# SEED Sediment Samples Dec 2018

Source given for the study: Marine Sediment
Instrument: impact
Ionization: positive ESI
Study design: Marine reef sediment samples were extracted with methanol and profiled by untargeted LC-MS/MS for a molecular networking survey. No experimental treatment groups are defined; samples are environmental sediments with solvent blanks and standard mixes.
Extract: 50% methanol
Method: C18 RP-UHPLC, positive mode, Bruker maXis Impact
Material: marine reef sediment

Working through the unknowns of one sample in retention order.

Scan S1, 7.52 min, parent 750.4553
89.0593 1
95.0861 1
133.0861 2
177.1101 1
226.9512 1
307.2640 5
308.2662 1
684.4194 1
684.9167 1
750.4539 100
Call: Low-mass fragments fit 133.0861 C6H13O3+, 89.0593 C4H9O2+.

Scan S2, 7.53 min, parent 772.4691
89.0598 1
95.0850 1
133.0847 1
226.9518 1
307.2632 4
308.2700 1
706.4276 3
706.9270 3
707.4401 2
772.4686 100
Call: Low-mass fragments fit 95.0850 C7H11+, 89.0598 C4H9O2+.

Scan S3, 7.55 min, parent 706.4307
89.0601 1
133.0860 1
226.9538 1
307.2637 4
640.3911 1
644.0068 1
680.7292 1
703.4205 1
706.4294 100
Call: Low-mass fragments fit 133.0860 C6H13O3+, 89.0601 C4H9O2+.

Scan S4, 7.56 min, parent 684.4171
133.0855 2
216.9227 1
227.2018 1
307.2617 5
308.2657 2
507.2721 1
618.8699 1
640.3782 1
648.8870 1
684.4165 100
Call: Low-mass fragments fit 133.0855 C6H13O3+.

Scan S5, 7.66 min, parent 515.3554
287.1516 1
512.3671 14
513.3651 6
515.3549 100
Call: Tentative composition C26H52NaO8+.

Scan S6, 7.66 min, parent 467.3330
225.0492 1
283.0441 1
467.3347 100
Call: Likely siloxane background ion. This scan alone may not settle the call. (p = 0.93)

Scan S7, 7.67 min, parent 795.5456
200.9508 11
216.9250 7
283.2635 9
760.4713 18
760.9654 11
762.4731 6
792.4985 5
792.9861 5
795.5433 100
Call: Tentative composition C39H80NaO14+. This ion alone may not settle the call.

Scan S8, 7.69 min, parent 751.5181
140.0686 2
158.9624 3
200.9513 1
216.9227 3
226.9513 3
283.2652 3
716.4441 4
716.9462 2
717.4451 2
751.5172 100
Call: Tentative composition C37H76NaO13+. This ion alone may not settle the call.

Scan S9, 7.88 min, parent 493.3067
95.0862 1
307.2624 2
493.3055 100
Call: Tentative composition C30H41N2O4+. (p = 0.78)

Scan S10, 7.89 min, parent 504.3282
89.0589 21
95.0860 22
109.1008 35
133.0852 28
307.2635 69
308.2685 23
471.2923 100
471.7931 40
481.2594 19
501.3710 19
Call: Low-mass fragments fit 109.1008 C8H13+, 95.0860 C7H11+.

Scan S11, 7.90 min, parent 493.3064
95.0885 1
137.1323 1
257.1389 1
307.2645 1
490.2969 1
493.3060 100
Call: Tentative composition C30H41N2O4+. This scan alone may not settle the call.

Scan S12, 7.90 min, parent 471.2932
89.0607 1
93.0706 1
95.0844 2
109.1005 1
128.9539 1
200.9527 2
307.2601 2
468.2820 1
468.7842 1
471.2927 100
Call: Tentative composition C25H43O8+. This scan alone may not settle the call.

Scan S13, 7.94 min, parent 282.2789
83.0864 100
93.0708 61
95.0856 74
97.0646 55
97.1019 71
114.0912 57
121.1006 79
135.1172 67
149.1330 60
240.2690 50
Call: Neutral losses: C2H2O to 240.2690. Likely the lipid FA 18:1 amide (C18H35NO, [M+H]+). (p = 0.77)

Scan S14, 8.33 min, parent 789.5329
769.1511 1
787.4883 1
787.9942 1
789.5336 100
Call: Tentative composition C40H78NaO13+. This ion alone may not settle the call.

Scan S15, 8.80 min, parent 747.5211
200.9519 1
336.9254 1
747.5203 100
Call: Tentative composition C38H76NaO12+. This scan alone may not settle the call. (p = 0.67).
Structure candidates for C38H76O12 [M+Na]+, most likely first: CCCCCCCCCCCCCCCCCC(=O)OCCOCCOCCOCCOCCOCCOCCOCCOCCOCCO, p=0.26 | something else, p=0.74
